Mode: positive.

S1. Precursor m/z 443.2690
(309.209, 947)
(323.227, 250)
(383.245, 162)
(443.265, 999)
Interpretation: Candidate ion formulas, none certain: C21H39N4O4S+ (95% of fragment height). Eluted at 190 s.

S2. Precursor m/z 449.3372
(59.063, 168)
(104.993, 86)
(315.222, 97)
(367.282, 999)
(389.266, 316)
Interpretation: Candidate ion formulas, none certain: C26H45N2O4+ (71% of fragment height). If right, neutral C26H44N2O4, [M+H]+. Under C26H45N2O4+: fragment formulas: 389.266 C24H37O4+, 367.282 C22H39O4+. Eluted at 190 s.

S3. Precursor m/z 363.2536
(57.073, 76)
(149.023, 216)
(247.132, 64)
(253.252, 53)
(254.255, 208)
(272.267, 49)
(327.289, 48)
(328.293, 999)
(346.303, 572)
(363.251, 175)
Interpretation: Main product ions: 247.132 C15H19O3+, 149.023 C8H5O3+. Ion formula probably C22H35O4+. Some main peaks are unassigned, so the spectrum may be mixed. Eluted at 193 s.

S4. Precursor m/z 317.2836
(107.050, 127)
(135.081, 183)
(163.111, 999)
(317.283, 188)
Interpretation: Peaks explained: 163.111 C11H15O+, 135.081 C9H11O+. Ion formula probably C22H37O+. Estimated probability 0.75. Eluted at 202 s.

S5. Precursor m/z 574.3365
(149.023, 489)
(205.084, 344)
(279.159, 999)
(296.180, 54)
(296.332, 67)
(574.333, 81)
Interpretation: Ion formula probably C32H48NO8+. This ion alone may not settle the call. Estimated probability 0.74. Eluted at 191 s.

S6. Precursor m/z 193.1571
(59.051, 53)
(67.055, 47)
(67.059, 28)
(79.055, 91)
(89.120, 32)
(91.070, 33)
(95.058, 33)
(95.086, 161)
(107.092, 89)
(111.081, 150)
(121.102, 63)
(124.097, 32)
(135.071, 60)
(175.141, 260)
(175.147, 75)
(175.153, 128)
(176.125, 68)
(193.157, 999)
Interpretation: Mass differences fit H2O to 175.147. Ion formula probably C13H21O+. May be an in-source fragment. Eluted at 200 s.

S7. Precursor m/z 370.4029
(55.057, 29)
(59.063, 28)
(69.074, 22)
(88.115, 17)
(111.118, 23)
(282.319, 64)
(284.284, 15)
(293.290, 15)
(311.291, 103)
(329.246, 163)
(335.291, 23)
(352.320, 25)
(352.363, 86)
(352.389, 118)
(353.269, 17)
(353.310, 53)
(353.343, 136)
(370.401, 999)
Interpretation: Low-mass fragments fit 111.118 C8H15+. Eluted at 189 s.

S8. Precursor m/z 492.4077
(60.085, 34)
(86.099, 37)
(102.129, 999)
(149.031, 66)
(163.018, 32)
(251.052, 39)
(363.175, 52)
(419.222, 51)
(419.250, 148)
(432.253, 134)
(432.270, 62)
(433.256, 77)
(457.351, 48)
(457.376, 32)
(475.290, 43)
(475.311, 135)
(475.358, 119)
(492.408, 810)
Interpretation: Ion formula probably C30H54NO4+. A better scan would help confirm this. Estimated probability 0.78. Eluted at 203 s.

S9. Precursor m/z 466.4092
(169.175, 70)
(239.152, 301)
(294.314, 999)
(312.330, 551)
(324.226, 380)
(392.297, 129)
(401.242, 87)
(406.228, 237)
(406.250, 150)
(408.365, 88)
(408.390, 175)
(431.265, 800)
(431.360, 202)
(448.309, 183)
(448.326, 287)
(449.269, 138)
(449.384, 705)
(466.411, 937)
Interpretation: Mass differences fit NH3 to 449.384. Ion formula probably C25H56NO6+. Eluted at 190 s.

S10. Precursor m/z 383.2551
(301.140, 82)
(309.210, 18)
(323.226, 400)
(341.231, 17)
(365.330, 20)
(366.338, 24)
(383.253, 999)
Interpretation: Ion formula C20H40KO4+; adduct and structure open. This ion alone may not settle the call. Eluted at 193 s.

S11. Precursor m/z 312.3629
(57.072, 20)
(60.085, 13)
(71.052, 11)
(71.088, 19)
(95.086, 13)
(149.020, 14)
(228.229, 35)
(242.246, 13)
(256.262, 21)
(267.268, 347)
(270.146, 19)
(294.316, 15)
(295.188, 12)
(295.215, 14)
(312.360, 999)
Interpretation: Ion formula probably C21H46N+. A better scan would help confirm this. Eluted at 202 s.

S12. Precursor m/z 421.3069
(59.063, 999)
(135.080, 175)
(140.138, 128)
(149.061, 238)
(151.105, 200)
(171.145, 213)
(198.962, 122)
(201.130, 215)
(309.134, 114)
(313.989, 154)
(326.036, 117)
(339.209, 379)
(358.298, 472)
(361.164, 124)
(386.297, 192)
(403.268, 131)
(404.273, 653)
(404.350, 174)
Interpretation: Ion formula probably C27H42NaO2+. This ion alone may not settle the call. Eluted at 190 s.

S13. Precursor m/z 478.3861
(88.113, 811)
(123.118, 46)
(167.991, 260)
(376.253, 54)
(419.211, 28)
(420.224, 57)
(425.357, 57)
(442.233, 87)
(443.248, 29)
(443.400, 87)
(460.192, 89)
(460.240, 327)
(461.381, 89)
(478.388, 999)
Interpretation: Ion formula C29H52NO4+; adduct and structure open. A better scan would help confirm this. Eluted at 188 s.

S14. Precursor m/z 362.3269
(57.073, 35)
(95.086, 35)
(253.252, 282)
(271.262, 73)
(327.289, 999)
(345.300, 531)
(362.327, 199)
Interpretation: Mass differences fit NH3 to 345.300, H2O + NH3 to 327.289. Fragments: 345.300 C20H41O4+, 327.289 C20H39O3+, 271.262 C17H35O2+, 253.252 C17H33O+. Probably MG 17:0, C20H40O4, as [M+NH4]+. Estimated probability 0.83. Eluted at 194 s.

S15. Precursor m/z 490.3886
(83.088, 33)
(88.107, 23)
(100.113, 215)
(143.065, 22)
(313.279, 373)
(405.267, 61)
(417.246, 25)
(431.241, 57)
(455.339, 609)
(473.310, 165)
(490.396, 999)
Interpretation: Low-mass fragments fit 100.113 C6H14N+. Candidate ion formulas, none certain: C30H52NO4+ (57% of fragment height). If right, neutral C30H51NO4, [M+H]+. Eluted at 203 s.

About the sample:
Sample origin: Mus musculus
Sample: time: 24 weeks of age; strain: C57BL/6; treatment: control diet; material: dorsal root ganglia
Project: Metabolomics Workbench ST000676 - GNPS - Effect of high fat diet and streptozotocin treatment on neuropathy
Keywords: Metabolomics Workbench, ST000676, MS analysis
